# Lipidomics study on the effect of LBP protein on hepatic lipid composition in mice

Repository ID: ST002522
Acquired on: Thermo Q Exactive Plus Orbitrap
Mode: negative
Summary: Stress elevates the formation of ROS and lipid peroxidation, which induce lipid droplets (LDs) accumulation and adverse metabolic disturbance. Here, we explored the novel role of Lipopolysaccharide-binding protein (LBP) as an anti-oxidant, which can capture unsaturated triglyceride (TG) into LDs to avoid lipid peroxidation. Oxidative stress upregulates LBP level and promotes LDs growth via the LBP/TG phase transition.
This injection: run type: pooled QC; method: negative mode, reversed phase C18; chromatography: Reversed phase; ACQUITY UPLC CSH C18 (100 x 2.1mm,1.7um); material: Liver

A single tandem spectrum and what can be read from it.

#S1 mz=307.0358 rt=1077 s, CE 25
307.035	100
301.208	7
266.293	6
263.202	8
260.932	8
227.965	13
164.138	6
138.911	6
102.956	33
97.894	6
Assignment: Likely inorganic or metal-containing ion. The spectrum may be mixed.
